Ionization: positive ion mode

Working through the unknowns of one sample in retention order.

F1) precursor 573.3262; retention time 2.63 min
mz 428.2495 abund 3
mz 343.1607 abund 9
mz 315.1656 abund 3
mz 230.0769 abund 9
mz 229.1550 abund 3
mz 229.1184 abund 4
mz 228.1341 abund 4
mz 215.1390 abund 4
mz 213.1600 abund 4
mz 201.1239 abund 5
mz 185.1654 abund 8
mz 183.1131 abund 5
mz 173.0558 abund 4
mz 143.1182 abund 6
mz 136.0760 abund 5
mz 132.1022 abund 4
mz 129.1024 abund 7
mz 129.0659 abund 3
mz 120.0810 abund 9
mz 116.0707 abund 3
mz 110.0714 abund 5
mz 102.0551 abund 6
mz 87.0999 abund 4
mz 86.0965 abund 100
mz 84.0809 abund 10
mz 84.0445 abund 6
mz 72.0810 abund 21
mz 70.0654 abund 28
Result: By mass alone: 143.1182 C7H15N2O+, 136.0760 C8H10NO+, 129.1024 C6H13N2O+, 120.0810 C8H10N+, 102.0551 C4H8NO2+, 86.0965 C5H12N+, 84.0809 C5H10N+, 84.0445 C4H6NO+, 72.0810 C4H10N+, 70.0654 C4H8N+. No confident formula. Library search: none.

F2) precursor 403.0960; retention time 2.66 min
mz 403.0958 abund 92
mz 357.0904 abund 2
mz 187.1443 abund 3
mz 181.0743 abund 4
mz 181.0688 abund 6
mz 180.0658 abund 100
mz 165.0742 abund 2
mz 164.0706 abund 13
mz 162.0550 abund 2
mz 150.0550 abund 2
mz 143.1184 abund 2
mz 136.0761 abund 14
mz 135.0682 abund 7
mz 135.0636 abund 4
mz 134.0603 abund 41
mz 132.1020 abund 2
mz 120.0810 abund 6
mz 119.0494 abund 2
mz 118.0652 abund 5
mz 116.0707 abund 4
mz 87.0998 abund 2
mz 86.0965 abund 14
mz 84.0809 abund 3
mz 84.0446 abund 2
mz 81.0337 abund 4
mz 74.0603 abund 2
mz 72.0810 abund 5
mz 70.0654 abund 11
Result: Tentative formulas, best first: C19H19N2O6S+ 0.90. If right, neutral C19H18N2O6S, [M+H]+. Under C19H19N2O6S+: assigned ions: 180.0658 C9H10NO3+, 164.0706 C9H10NO2+, 136.0761 C8H10NO+, 134.0603 C8H8NO+, 120.0810 C8H10N+, 118.0652 C8H8N+, 116.0707 C5H10NO2+, 86.0965 C5H12N+, 81.0337 C5H5O+, 72.0810 C4H10N+, 70.0654 C4H8N+. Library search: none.

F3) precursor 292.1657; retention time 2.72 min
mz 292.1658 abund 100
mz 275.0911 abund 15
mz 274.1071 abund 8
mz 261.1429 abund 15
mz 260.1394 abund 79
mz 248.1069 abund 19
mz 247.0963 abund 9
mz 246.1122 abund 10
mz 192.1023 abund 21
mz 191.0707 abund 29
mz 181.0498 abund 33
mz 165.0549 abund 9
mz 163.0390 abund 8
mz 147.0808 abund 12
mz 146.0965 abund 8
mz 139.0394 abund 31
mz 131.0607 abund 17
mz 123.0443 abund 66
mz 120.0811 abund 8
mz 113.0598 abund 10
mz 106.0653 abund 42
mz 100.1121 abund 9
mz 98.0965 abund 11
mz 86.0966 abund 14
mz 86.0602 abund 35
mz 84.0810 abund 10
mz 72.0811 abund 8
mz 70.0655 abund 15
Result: Mass differences fit CH4O to 260.1394. By mass alone: 146.0965 C10H12N+, 139.0394 C7H7O3+, 131.0607 C8H7N2+, 123.0443 C7H7O2+, 120.0811 C8H10N+, 113.0598 C6H9O2+, 106.0653 C7H8N+, 100.1121 C6H14N+, 98.0965 C6H12N+, 86.0966 C5H12N+, 86.0602 C4H8NO+, 84.0810 C5H10N+, 72.0811 C4H10N+, 70.0655 C4H8N+. Tentative formulas, best first: C15H22N3O3+ 0.47. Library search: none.

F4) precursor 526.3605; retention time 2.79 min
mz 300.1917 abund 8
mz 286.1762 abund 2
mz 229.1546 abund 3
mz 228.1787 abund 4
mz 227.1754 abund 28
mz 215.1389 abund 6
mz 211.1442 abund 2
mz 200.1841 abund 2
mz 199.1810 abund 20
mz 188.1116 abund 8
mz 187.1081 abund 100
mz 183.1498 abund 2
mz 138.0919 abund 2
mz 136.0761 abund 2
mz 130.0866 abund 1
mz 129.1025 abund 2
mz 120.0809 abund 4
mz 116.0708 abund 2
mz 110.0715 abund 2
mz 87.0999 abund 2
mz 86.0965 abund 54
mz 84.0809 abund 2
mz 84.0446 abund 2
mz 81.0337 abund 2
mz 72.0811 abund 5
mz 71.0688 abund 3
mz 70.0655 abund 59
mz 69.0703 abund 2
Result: By mass alone: 86.0965 C5H12N+, 72.0811 C4H10N+, 70.0655 C4H8N+. No confident formula. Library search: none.

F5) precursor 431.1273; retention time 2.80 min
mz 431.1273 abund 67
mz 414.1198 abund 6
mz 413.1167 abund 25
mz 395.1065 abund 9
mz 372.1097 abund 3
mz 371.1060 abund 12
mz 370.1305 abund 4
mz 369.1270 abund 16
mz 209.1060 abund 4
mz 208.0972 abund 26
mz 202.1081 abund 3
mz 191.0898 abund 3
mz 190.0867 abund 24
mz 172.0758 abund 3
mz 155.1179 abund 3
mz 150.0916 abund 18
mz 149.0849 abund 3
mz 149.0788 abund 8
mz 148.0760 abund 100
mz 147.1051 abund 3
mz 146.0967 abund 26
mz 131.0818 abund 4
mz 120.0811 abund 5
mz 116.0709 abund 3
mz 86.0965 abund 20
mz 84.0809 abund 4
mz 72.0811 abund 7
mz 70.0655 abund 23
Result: Tentative composition C21H23N2O6S+.
Peaks: 70.0655 C4H8N+ | 72.0811 C4H10N+ | 84.0809 C5H10N+ | 86.0965 C5H12N+ | 120.0811 C8H10N+ | 146.0967 C10H12N+ | 148.0760 C9H10NO+ | 150.0916 C9H12NO+ | 190.0867 C11H12NO2+ | 208.0972 C11H14NO3+ | 369.1270 C20H21N2O3S+ (CH2O3 lost) | 371.1060 C19H19N2O4S+ (C2H4O2 lost) | 395.1065 C21H19N2O4S+ (2 H2O lost) | 413.1167 C21H21N2O5S+ (H2O lost) | 431.1273 precursor

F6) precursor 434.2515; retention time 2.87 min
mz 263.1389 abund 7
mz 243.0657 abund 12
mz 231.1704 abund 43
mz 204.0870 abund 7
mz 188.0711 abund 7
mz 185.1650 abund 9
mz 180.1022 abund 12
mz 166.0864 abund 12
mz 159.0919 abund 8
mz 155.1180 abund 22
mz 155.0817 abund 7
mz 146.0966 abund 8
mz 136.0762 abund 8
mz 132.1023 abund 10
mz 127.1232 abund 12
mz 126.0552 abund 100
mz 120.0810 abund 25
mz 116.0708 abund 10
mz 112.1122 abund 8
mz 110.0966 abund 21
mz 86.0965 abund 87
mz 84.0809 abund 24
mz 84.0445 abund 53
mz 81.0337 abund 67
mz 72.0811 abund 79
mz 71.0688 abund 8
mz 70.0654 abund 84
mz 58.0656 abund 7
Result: C19H36N3O8+; most likely C19H35N3O8 as [M+H]+. No structure assigned.
Peaks: 58.0656 C3H8N+ | 70.0654 C4H8N+ | 72.0811 C4H10N+ | 81.0337 C5H5O+ | 84.0445 C4H6NO+ | 84.0809 C5H10N+ | 86.0965 C5H12N+ | 110.0966 C7H12N+ | 112.1122 C7H14N+ | 116.0708 C5H10NO2+ | 120.0810 C8H10N+ | 126.0552 C6H8NO2+ | 127.1232 C7H15N2+ | 132.1023 C6H14NO2+ | 136.0762 C8H10NO+ | 146.0966 C10H12N+ | 155.0817 C7H11N2O2+ | 155.1180 C8H15N2O+ | 159.0919 C10H11N2+ | 166.0864 C9H12NO2+ | 180.1022 C10H14NO2+ | 185.1650 C10H21N2O+ | 188.0711 C11H10NO2+ | 204.0870 C8H14NO5+ | 231.1704 C11H23N2O3+

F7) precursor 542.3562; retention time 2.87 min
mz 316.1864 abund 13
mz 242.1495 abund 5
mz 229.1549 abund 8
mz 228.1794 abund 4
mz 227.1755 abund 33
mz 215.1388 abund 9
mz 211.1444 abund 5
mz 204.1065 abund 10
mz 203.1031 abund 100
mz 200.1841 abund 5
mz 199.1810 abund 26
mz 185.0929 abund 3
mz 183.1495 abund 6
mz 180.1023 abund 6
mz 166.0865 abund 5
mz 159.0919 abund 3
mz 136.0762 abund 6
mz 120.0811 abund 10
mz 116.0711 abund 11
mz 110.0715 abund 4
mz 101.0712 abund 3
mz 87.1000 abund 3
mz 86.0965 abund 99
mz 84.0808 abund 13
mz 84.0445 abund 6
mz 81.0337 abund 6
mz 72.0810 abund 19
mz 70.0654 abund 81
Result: By mass alone: 136.0762 C8H10NO+, 120.0811 C8H10N+, 116.0711 C5H10NO2+, 86.0965 C5H12N+, 84.0808 C5H10N+, 84.0445 C4H6NO+, 81.0337 C5H5O+, 72.0810 C4H10N+, 70.0654 C4H8N+. No confident formula. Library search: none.

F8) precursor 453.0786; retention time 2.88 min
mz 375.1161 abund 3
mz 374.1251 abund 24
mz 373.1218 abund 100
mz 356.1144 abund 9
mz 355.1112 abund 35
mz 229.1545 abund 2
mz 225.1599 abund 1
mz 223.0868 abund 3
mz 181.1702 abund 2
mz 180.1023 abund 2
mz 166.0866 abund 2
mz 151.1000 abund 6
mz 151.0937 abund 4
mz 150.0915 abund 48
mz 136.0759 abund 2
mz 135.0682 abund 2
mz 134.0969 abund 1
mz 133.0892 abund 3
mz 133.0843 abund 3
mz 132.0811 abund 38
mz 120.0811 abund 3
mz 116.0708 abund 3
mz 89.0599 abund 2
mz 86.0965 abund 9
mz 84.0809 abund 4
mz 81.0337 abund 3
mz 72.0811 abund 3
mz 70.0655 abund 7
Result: Tentative composition C19H21N2O7S2+. Likely class: Phenol ethers.
Peaks: 70.0655 C4H8N+ | 86.0965 C5H12N+ | 132.0811 C9H10N+ | 150.0915 C9H12NO+ | 355.1112 C19H19N2O3S+ (H2O4S lost) | 373.1218 C19H21N2O4S+ (SO3 lost)
Structure candidates for C19H20N2O7S2 [M+H]+, most likely first: CCc1ccc(C(COc2ccc(CC3SC(=O)NC3=O)cc2)OS(=O)(=O)O)nc1 (in silico) (5%) | CC(OS(=O)(=O)O)c1ccc(CCOc2ccc(CC3SC(=O)NC3=O)cc2)nc1 (in silico) (5%) | none of these (90%)

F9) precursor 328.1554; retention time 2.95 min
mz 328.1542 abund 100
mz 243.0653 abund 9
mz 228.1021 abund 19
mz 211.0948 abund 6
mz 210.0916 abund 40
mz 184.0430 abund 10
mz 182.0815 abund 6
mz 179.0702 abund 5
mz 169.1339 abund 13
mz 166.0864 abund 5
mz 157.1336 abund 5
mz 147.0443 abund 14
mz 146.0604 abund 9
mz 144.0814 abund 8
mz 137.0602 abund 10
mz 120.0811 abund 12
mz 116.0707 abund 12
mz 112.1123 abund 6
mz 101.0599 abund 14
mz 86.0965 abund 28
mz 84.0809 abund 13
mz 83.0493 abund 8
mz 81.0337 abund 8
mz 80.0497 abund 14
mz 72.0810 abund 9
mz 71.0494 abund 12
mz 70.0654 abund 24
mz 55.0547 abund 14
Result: Tentative composition C19H22NO4+. This scan alone may not settle the call.
Peaks: 55.0547 C4H7+ | 70.0654 C4H8N+ | 71.0494 C4H7O+ | 72.0810 C4H10N+ | 80.0497 C5H6N+ | 81.0337 C5H5O+ | 83.0493 C5H7O+ | 84.0809 C5H10N+ | 86.0965 C5H12N+ | 101.0599 C5H9O2+ | 112.1123 C7H14N+ | 116.0707 C5H10NO2+ | 120.0811 C8H10N+ | 137.0602 C8H9O2+ | 144.0814 C10H10N+ | 146.0604 C9H8NO+ | 147.0443 C9H7O2+ | 166.0864 C9H12NO2+ | 179.0702 C10H11O3+ | 182.0815 C9H12NO3+ | 210.0916 C14H12NO+ | 228.1021 C14H14NO2+ | 243.0653 C14H11O4+ (C5H11N lost) | 328.1542 precursor

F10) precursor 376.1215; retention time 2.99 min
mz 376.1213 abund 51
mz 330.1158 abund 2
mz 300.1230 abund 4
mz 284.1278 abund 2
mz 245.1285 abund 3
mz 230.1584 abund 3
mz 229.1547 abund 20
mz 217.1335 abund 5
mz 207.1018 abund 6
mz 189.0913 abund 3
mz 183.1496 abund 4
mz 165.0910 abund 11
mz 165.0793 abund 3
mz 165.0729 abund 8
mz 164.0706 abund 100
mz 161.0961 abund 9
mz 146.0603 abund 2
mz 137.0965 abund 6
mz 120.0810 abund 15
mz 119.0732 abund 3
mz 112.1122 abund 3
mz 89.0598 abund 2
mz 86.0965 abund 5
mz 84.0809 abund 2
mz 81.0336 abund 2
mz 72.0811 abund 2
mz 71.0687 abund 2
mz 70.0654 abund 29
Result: By mass alone: 137.0965 C9H13O+, 120.0810 C8H10N+, 70.0654 C4H8N+. No confident formula. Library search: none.

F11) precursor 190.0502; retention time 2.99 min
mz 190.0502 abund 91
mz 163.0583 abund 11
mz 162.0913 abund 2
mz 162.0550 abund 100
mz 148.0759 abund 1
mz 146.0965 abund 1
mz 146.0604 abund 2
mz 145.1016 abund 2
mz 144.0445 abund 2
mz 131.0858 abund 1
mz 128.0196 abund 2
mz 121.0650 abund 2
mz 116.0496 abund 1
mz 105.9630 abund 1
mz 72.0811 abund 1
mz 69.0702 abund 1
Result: Tentatively Kynurenic acid, O=C(O)c1cc(=O)c2ccccc2[nH]1 (C10H7NO3, [M+H]+). Likely class: Quinolines and derivatives.
Peaks: 162.0550 C9H8NO2+ (CO lost) | 190.0502 precursor
Structure candidates for C10H7NO3 [M+H]+, most likely first: Kynurenic acid, O=C(O)c1cc(=O)c2ccccc2[nH]1 (55%) | 8-hydroxy-2-quinolinecarboxylic acid, O=C(O)c1ccc2cccc(O)c2n1 (5%) | none of these (40%)

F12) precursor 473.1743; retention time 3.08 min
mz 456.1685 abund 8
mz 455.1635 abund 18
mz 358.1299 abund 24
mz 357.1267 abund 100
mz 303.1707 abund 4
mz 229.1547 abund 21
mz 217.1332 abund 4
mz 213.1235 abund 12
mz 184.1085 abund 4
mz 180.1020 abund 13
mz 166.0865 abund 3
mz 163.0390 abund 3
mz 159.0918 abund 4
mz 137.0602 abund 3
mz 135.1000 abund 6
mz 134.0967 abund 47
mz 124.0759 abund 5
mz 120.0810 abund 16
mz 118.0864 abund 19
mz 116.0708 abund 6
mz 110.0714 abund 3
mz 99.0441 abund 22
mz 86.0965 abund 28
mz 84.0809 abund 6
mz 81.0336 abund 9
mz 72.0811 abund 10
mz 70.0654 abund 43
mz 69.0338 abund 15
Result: Mass differences fit H2O to 455.1635. Tentative formulas, best first: C24H29N2O6S+ 0.64; C18H30N2NaO11+ 0.30. If right, neutral C24H28N2O6S, [M+H]+. Under C24H29N2O6S+: assigned ions: 455.1635 C24H27N2O5S+, 357.1267 C19H21N2O3S+, 303.1707 C17H23N2O3+, 229.1547 C11H21N2O3+, 217.1332 C13H17N2O+, 213.1235 C10H17N2O3+, 180.1020 C10H14NO2+, 134.0967 C9H12N+, 124.0759 C7H10NO+, 120.0810 C8H10N+, 118.0864 C5H12NO2+, 116.0708 C5H10NO2+, 99.0441 C5H7O2+, 86.0965 C5H12N+, 84.0809 C5H10N+, 81.0336 C5H5O+, 72.0811 C4H10N+, 70.0654 C4H8N+, 69.0338 C4H5O+. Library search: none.

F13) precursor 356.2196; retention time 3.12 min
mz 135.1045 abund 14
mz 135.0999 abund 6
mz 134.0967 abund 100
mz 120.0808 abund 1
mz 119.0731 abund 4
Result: By mass alone: 134.0967 C9H12N+. Tentative formulas, best first: C15H35NO6P+ 0.09. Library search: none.

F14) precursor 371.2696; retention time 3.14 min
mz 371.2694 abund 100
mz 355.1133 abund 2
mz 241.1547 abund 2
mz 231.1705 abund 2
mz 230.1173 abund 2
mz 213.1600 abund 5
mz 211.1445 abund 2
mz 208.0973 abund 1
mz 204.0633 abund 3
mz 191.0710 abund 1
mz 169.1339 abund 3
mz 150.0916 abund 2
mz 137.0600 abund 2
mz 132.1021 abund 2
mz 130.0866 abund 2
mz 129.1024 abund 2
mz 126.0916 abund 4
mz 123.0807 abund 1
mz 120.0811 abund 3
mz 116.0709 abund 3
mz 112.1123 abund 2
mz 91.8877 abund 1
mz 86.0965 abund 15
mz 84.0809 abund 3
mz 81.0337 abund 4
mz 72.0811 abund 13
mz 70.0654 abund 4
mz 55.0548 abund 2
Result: Tentative composition C23H35N2O2+. This ion alone may not settle the call.
Peaks: 55.0548 C4H7+ | 70.0654 C4H8N+ | 72.0811 C4H10N+ | 81.0337 C5H5O+ | 84.0809 C5H10N+ | 86.0965 C5H12N+ | 112.1123 C7H14N+ | 116.0709 C5H10NO2+ | 120.0811 C8H10N+ | 123.0807 C8H11O+ | 126.0916 C7H12NO+ | 129.1024 C6H13N2O+ | 130.0866 C6H12NO2+ | 132.1021 C6H14NO2+ | 137.0600 C8H9O2+ | 150.0916 C9H12NO+ | 169.1339 C9H17N2O+ | 211.1445 C11H19N2O2+ | 213.1600 C11H21N2O2+ | 230.1173 C14H16NO2+ | 371.2694 precursor

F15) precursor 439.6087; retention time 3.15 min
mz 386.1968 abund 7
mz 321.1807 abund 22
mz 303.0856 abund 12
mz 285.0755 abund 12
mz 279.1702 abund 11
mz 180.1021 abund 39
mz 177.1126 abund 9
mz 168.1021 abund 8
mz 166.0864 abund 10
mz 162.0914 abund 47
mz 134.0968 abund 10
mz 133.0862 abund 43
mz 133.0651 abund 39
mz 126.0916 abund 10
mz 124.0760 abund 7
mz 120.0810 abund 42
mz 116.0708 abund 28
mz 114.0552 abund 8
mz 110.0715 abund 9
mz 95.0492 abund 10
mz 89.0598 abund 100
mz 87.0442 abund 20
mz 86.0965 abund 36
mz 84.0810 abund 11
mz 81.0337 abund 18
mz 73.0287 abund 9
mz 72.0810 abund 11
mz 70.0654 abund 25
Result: By mass alone: 134.0968 C9H12N+, 133.0862 C6H13O3+, 126.0916 C7H12NO+, 124.0760 C7H10NO+, 120.0810 C8H10N+, 116.0708 C5H10NO2+, 114.0552 C5H8NO2+, 110.0715 C5H8N3+, 95.0492 C6H7O+, 89.0598 C4H9O2+, 87.0442 C4H7O2+, 86.0965 C5H12N+, 84.0810 C5H10N+, 81.0337 C5H5O+, 73.0287 C3H5O2+, 72.0810 C4H10N+, 70.0654 C4H8N+. No confident formula. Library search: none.

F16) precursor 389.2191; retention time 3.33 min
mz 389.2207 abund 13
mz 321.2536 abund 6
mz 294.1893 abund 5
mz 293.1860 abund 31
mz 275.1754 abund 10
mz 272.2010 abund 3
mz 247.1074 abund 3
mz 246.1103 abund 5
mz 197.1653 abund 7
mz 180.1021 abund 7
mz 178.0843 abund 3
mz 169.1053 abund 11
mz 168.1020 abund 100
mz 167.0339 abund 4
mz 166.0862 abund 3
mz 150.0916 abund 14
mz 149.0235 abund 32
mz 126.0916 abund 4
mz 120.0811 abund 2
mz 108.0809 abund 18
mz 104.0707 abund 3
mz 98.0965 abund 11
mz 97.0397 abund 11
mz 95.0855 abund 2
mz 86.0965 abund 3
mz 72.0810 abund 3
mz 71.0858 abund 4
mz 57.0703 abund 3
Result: By mass alone: 150.0916 C9H12NO+, 108.0809 C7H10N+, 98.0965 C6H12N+, 97.0397 C4H5N2O+. No confident formula. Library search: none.

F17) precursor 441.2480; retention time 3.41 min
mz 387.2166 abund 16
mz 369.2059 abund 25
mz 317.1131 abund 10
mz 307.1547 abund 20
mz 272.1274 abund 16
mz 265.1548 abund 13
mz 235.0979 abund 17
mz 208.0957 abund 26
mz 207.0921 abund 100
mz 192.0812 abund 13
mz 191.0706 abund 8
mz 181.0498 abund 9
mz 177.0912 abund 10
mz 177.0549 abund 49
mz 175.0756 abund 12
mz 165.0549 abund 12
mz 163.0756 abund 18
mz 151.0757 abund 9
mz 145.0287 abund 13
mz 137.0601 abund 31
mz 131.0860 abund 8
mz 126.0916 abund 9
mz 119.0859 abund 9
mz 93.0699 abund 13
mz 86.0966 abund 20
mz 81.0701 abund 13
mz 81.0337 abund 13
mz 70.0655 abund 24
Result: Mass differences fit 3 H2O to 387.2166. By mass alone: 151.0757 C9H11O2+, 137.0601 C8H9O2+, 131.0860 C10H11+, 126.0916 C7H12NO+, 119.0859 C9H11+, 93.0699 C7H9+, 86.0966 C5H12N+, 81.0701 C6H9+, 81.0337 C5H5O+, 70.0655 C4H8N+. No confident formula. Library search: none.

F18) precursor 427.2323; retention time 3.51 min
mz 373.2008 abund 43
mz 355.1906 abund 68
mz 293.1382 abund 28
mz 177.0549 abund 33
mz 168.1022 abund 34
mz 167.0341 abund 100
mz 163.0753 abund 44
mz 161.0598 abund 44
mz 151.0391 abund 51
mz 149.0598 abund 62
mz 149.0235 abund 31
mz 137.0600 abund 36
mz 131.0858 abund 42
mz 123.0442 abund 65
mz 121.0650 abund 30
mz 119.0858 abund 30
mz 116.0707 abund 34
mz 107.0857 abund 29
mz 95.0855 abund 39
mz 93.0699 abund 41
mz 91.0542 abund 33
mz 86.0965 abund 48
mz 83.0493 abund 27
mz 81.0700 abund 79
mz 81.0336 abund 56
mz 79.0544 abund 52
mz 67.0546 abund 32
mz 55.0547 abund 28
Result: Mass differences fit 3 H2O to 373.2008. By mass alone: 168.1022 C9H14NO2+, 137.0600 C8H9O2+, 131.0858 C10H11+, 123.0442 C7H7O2+, 121.0650 C8H9O+, 119.0858 C9H11+, 116.0707 C5H10NO2+, 107.0857 C8H11+, 95.0855 C7H11+, 93.0699 C7H9+, 91.0542 C7H7+, 86.0965 C5H12N+, 83.0493 C5H7O+, 81.0700 C6H9+, 81.0336 C5H5O+, 79.0544 C6H7+, 67.0546 C5H7+, 55.0547 C4H7+. No confident formula. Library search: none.

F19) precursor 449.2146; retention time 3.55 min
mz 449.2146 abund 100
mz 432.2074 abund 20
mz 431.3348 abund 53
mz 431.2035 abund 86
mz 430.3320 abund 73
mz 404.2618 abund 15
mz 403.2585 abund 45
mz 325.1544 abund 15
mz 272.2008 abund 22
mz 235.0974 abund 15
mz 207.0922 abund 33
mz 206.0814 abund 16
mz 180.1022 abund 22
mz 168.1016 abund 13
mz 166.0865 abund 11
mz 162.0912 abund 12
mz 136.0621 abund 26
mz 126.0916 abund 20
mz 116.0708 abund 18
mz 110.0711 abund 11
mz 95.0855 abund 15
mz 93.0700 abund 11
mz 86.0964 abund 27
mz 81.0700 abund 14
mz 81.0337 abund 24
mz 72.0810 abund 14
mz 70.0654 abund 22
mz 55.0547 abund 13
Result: By mass alone: 162.0912 C10H12NO+, 136.0621 C5H6N5+, 126.0916 C7H12NO+, 116.0708 C5H10NO2+, 110.0711 C5H8N3+, 95.0855 C7H11+, 93.0700 C7H9+, 86.0964 C5H12N+, 81.0700 C6H9+, 81.0337 C5H5O+, 72.0810 C4H10N+, 70.0654 C4H8N+, 55.0547 C4H7+. No confident formula. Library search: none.
